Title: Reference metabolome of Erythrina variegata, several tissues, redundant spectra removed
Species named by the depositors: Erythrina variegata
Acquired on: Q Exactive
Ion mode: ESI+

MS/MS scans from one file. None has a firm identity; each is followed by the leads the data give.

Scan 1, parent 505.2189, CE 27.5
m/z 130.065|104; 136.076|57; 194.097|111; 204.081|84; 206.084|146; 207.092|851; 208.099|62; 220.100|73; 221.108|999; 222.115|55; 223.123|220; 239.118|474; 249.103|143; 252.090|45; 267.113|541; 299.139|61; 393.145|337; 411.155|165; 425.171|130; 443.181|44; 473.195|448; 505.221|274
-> Ranked ion formulas (unconfirmed): C25H33N2O9+ (93% of fragment height); C26H37N2O4S2+ (100% of fragment height). Mass differences fit CH4O to 473.195. By mass alone: 136.076 C8H10NO+, 130.065 C9H8N+.

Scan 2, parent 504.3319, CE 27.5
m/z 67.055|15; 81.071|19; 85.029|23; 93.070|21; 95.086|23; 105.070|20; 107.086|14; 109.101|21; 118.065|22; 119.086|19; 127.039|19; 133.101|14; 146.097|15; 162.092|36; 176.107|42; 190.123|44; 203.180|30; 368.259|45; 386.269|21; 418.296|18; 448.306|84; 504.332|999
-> Ranked ion formulas (unconfirmed): C29H46NO6+ (96% of fragment height). Assuming C29H46NO6+: fragments: 448.306 C26H42NO5+, 418.296 C25H40NO4+, 386.269 C24H36NO3+, 368.259 C24H34NO2+, 203.180 C15H23+, 190.123 C12H16NO+, 176.107 C11H14NO+, 162.092 C10H12NO+, 146.097 C10H12N+, 133.101 C10H13+, 127.039 C6H7O3+, 119.086 C9H11+, 118.065 C8H8N+, 109.101 C8H13+, 107.086 C8H11+, 105.070 C8H9+, 95.086 C7H11+, 93.070 C7H9+, 85.029 C4H5O2+, 81.071 C6H9+, 67.055 C5H7+.

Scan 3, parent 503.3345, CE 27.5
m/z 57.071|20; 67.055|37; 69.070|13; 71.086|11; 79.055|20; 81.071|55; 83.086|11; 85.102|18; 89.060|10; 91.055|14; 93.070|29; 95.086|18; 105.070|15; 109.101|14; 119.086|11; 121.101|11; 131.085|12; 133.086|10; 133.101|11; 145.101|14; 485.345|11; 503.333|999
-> By mass alone: 145.101 C11H13+, 133.101 C10H13+, 133.086 C6H13O3+, 131.085 C10H11+, 121.101 C9H13+, 119.086 C9H11+, 109.101 C8H13+, 105.070 C8H9+, 95.086 C7H11+, 93.070 C7H9+, 91.055 C7H7+, 89.060 C4H9O2+, 85.102 C6H13+, 83.086 C6H11+, 81.071 C6H9+, 79.055 C6H7+, 71.086 C5H11+, 69.070 C5H9+, 57.071 C4H9+. Commonly read as 133.086 (polyethylene glycol unit), 91.055 (benzyl or tropylium), 89.060 (polyethylene glycol unit), though other structures fit.

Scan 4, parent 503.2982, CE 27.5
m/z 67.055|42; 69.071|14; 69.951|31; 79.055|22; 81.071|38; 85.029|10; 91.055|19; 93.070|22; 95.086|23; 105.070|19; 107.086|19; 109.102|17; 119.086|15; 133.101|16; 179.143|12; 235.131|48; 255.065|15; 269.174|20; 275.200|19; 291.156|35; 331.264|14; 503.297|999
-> C27H44NaO7+; most likely C27H44O7 as [M+Na]+. No structure assigned.
Assigned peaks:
  67.055 C5H7+
  69.071 C5H9+
  79.055 C6H7+
  81.071 C6H9+
  85.029 C4H5O2+
  91.055 C7H7+
  93.070 C7H9+
  95.086 C7H11+
  105.070 C8H9+
  107.086 C8H11+
  109.102 C8H13+
  119.086 C9H11+
  133.101 C10H13+
  179.143 C12H19O+
  235.131 C12H20NaO3+
  269.174 C15H25O4+
  275.200 C16H28NaO2+
  291.156 C15H24NaO4+
  331.264 C22H35O2+
  503.297 C27H44NaO7+ precursor

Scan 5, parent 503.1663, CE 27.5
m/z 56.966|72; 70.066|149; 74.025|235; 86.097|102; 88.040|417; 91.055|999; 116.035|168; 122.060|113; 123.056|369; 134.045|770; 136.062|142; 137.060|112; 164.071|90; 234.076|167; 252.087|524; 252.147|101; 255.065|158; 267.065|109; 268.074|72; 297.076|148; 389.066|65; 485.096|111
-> Possibly a dimer of the ion at 252.087. Ranked ion formulas (unconfirmed): C24H27N2O10+ (84% of fragment height). By mass alone: 136.062 C5H6N5+, 123.056 C6H7N2O+, 122.060 C7H8NO+, 116.035 C4H6NO3+, 91.055 C7H7+, 88.040 C3H6NO2+, 86.097 C5H12N+, 70.066 C4H8N+. Commonly read as 91.055 (benzyl or tropylium), though other structures fit.

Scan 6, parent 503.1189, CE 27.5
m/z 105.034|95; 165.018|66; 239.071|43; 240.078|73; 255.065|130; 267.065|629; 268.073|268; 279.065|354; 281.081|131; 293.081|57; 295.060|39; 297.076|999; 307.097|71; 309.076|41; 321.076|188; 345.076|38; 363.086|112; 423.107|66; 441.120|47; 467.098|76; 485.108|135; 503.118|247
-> Tentatively O=C(O)CC(=O)OCC1OC(c2c(O)ccc3c(=O)c(-c4ccc(O)cc4)coc23)C(O)C(O)C1O (C24H22O12, [M+H]+).
Ranked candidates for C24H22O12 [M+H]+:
  50% O=C(O)CC(=O)OCC1OC(c2c(O)ccc3c(=O)c(-c4ccc(O)cc4)coc23)C(O)C(O)C1O
  50% not listed
Assigned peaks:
  105.034 C7H5O+
  165.018 C8H5O4+
  239.071 C15H11O3+
  255.065 C15H11O4+
  267.065 C16H11O4+
  268.073 C16H12O4+•
  279.065 C17H11O4+
  281.081 C17H13O4+
  293.081 C18H13O4+
  297.076 C17H13O5+
  307.097 C19H15O4+
  309.076 C18H13O5+
  321.076 C19H13O5+
  363.086 C21H15O6+
  423.107 C23H19O8+ (CH4O4 lost)
  441.120 C23H21O9+ (CH2O3 lost)
  467.098 C24H19O10+ (2 H2O lost)
  485.108 C24H21O11+ (H2O lost)
  503.118 C24H23O12+ precursor

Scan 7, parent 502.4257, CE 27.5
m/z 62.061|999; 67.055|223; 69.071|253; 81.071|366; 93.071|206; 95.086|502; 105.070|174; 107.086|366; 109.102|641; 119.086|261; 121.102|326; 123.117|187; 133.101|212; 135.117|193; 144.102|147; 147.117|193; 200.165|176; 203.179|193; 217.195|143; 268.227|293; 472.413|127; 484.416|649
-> C32H56NO3+; most likely C32H55NO3 as [M+H]+. No structure assigned.
Assigned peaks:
  62.061 C2H8NO+
  67.055 C5H7+
  69.071 C5H9+
  81.071 C6H9+
  93.071 C7H9+
  95.086 C7H11+
  105.070 C8H9+
  107.086 C8H11+
  109.102 C8H13+
  119.086 C9H11+
  121.102 C9H13+
  123.117 C9H15+
  133.101 C10H13+
  135.117 C10H15+
  144.102 C7H14NO2+
  147.117 C11H15+
  200.165 C11H22NO2+
  203.179 C15H23+
  217.195 C16H25+
  268.227 C16H30NO2+
  484.416 C32H54NO2+ (H2O lost)

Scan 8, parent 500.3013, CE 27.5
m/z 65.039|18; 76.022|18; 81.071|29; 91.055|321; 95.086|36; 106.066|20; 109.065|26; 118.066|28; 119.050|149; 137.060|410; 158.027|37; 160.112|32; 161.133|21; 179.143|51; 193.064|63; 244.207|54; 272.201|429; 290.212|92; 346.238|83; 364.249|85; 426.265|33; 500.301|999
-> Tentative composition C29H42NO6+.
Assigned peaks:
  65.039 C5H5+
  81.071 C6H9+
  91.055 C7H7+
  95.086 C7H11+
  106.066 C7H8N+
  109.065 C7H9O+
  118.066 C8H8N+
  119.050 C8H7O+
  137.060 C8H9O2+
  160.112 C11H14N+
  161.133 C12H17+
  179.143 C12H19O+
  193.064 C14H9O+
  244.207 C17H26N+
  272.201 C18H26NO+
  290.212 C18H28NO2+
  346.238 C21H32NO3+
  364.249 C21H34NO4+
  426.265 C26H36NO4+ (C3H6O2 lost)
  500.301 C29H42NO6+ precursor

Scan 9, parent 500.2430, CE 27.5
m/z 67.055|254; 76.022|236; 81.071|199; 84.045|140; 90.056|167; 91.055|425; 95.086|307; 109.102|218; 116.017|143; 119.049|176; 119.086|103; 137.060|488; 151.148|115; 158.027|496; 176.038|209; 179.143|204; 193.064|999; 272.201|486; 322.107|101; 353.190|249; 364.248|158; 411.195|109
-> Ranked ion formulas (unconfirmed): C23H38N3O7S+ (95% of fragment height). By mass alone: 151.148 C11H19+, 119.086 C9H11+, 109.102 C8H13+, 95.086 C7H11+, 91.055 C7H7+, 90.056 C3H8NO2+, 84.045 C4H6NO+, 81.071 C6H9+. Commonly read as 91.055 (benzyl or tropylium), though other structures fit.

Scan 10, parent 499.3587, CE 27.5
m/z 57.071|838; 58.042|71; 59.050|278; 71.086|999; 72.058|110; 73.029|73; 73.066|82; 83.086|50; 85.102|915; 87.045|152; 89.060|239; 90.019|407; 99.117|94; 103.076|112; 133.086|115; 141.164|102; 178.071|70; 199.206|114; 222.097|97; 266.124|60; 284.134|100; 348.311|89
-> By mass alone: 141.164 C10H21+, 133.086 C6H13O3+, 103.076 C5H11O2+, 99.117 C7H15+, 89.060 C4H9O2+, 87.045 C4H7O2+, 85.102 C6H13+. Commonly read as 89.060 (polyethylene glycol unit), though other structures fit.

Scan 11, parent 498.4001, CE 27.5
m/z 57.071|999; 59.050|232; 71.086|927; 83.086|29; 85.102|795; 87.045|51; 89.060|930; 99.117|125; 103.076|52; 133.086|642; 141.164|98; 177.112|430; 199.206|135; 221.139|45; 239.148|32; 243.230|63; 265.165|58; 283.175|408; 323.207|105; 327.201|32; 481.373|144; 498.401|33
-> [M+NH4]+ of C25H52O8; a weak lead is CCCCCCCCCCCOCCOCCOCCOCCOCCOCCOCCO or something close to it. Class: Organooxygen compounds.
Ranked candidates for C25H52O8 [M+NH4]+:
  30% CCCCCCCCCCOCC(C)OCCOCCOCCOCCOCCOCCO
  12% CCCCCCCCCCCOCCOCCOCCOCCOCCOCCOCCO
  58% not listed
Assigned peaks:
  57.071 C4H9+
  59.050 C3H7O+
  71.086 C5H11+
  85.102 C6H13+
  87.045 C4H7O2+
  89.060 C4H9O2+
  99.117 C7H15+
  103.076 C5H11O2+
  133.086 C6H13O3+
  141.164 C10H21+
  177.112 C8H17O4+
  199.206 C13H27O+
  221.139 C10H21O5+
  265.165 C12H25O6+
  283.175 C12H27O7+
  481.373 C25H53O8+ (NH3 lost)
  498.401 C25H56NO8+ precursor

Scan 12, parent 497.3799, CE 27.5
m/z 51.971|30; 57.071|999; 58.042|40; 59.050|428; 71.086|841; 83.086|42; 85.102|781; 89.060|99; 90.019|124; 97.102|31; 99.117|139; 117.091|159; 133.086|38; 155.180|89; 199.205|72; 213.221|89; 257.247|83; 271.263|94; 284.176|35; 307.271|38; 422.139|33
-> By mass alone: 155.180 C11H23+, 117.091 C6H13O2+, 99.117 C7H15+, 89.060 C4H9O2+, 85.102 C6H13+.

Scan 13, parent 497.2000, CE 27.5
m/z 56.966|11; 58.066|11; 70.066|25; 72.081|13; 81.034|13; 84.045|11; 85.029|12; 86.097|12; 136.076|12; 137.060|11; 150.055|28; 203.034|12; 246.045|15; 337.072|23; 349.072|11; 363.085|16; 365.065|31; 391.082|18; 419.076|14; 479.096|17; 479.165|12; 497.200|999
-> By mass alone: 136.076 C8H10NO+, 86.097 C5H12N+, 84.045 C4H6NO+, 81.034 C5H5O+, 72.081 C4H10N+. Commonly read as 136.076 (tyrosine immonium), 86.097 (leucine or isoleucine immonium), 84.045 (glutamate or glutamine fragment), though other structures fit.

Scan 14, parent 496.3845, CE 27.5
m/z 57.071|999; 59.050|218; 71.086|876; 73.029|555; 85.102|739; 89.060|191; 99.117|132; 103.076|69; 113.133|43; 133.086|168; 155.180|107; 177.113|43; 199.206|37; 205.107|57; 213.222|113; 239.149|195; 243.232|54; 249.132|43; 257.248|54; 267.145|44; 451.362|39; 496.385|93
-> Tentative composition C25H54NO8+. The call may need more than this one scan.
Ranked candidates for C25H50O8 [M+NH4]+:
  12% CCCCCCCCCCCCOCCOCCOCCOCCOCCOCC(=O)OC
  88% not listed
Assigned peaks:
  57.071 C4H9+
  59.050 C3H7O+
  71.086 C5H11+
  73.029 C3H5O2+
  85.102 C6H13+
  89.060 C4H9O2+
  99.117 C7H15+
  103.076 C5H11O2+
  113.133 C8H17+
  133.086 C6H13O3+
  155.180 C11H23+
  177.113 C8H17O4+
  205.107 C9H17O5+
  213.222 C14H29O+
  239.149 C10H23O6+
  243.232 C15H31O2+
  257.248 C16H33O2+
  267.145 C11H23O7+
  496.385 C25H54NO8+ precursor

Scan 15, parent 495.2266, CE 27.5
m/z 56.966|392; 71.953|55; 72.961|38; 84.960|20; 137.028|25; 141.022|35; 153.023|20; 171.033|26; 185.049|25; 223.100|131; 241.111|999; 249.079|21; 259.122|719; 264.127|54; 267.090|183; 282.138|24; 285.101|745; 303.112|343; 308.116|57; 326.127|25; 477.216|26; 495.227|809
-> Ranked ion formulas (unconfirmed): C23H35N4O6S+ (83% of fragment height).

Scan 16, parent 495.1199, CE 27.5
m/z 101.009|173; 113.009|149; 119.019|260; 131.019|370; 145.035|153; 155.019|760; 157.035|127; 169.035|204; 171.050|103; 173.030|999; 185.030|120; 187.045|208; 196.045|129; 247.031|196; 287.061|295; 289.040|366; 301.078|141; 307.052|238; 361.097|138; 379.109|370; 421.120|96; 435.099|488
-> Ranked ion formulas (unconfirmed): C23H24N2NaO7S+ (95% of fragment height). Mass differences fit C2H4O2 to 435.099.

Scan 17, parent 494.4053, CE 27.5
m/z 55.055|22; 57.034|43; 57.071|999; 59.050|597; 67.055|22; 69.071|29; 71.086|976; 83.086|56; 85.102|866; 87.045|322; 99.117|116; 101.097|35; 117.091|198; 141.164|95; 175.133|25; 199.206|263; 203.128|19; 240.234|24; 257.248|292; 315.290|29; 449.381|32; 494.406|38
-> C26H56NO7+; most likely C26H52O7 as [M+NH4]+. No structure assigned.
Assigned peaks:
  57.034 C3H5O+
  57.071 C4H9+
  59.050 C3H7O+
  71.086 C5H11+
  83.086 C6H11+
  85.102 C6H13+
  87.045 C4H7O2+
  99.117 C7H15+
  117.091 C6H13O2+
  141.164 C10H21+
  199.206 C13H27O+
  257.248 C16H33O2+
  494.406 C26H56NO7+ precursor

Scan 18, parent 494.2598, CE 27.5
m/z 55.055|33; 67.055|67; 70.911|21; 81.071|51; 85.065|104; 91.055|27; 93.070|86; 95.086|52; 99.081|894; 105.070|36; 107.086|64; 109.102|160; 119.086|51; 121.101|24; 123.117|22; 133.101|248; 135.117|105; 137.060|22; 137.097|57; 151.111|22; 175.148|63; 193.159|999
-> C22H40NO11+; most likely C22H36O11 as [M+NH4]+. No structure assigned.
Assigned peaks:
  67.055 C5H7+
  81.071 C6H9+
  85.065 C5H9O+
  93.070 C7H9+
  95.086 C7H11+
  99.081 C6H11O+
  107.086 C8H11+
  109.102 C8H13+
  119.086 C9H11+
  133.101 C10H13+
  135.117 C10H15+
  137.097 C9H13O+
  175.148 C13H19+
  193.159 C13H21O+

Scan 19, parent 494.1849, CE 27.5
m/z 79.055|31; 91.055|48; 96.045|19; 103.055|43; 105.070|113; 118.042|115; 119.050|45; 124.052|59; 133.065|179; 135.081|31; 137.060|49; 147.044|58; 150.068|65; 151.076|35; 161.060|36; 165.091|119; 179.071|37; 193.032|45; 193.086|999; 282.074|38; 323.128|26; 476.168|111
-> Ranked ion formulas (unconfirmed): C24H32NO8S+ (94% of fragment height); C20H32NO13+ (90% of fragment height). Assuming C24H32NO8S+: main product ions: 193.086 C11H13O3+, 193.032 C10H9O2S+, 165.091 C10H13O2+, 147.044 C9H7O2+, 137.060 C8H9O2+, 133.065 C9H9O+, 119.050 C8H7O+, 105.070 C8H9+, 103.055 C8H7+, 91.055 C7H7+.

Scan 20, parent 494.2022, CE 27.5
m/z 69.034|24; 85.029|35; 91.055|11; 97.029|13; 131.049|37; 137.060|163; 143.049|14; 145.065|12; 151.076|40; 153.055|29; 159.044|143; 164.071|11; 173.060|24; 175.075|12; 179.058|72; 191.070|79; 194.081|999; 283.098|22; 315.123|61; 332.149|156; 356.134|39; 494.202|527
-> Tentative composition C24H32NO10+.
Assigned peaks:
  137.060 C8H9O2+
  151.076 C9H11O2+
  159.044 C10H7O2+
  191.070 C11H11O3+
  194.081 C10H12NO3+
  315.123 C18H19O5+
  332.149 C18H22NO5+
  494.202 C24H32NO10+ precursor

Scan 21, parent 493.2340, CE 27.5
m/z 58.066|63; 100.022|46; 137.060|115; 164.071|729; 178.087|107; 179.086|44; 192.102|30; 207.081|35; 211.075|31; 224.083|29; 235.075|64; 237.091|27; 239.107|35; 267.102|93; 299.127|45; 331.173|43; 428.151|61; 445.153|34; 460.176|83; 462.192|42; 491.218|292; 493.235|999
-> Tentative composition C28H33N2O6+.
Assigned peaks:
  58.066 C3H8N+
  137.060 C8H9O2+
  164.071 C9H10NO2+
  178.087 C10H12NO2+
  179.086 C14H11+
  192.102 C11H14NO2+
  207.081 C15H11O+
  211.075 C14H11O2+
  235.075 C16H11O2+
  239.107 C16H15O2+
  267.102 C17H15O3+
  299.127 C18H19O4+
  462.192 C27H28NO6+ (CH5N lost)
  493.235 C28H33N2O6+ precursor

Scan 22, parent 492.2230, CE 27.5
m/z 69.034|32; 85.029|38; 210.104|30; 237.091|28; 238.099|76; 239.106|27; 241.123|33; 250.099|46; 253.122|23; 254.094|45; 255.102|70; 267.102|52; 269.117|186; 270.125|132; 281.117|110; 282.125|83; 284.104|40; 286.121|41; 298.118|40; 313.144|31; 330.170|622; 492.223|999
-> Tentative composition C25H34NO9+.
Assigned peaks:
  69.034 C4H5O+
  85.029 C4H5O2+
  237.091 C16H13O2+
  238.099 C16H14O2+•
  239.106 C16H15O2+
  241.123 C16H17O2+
  255.102 C16H15O3+
  267.102 C17H15O3+
  269.117 C17H17O3+
  270.125 C17H18O3+•
  281.117 C18H17O3+
  282.125 C18H18O3+•
  313.144 C19H21O4+
  330.170 C19H24NO4+
  492.223 C25H34NO9+ precursor
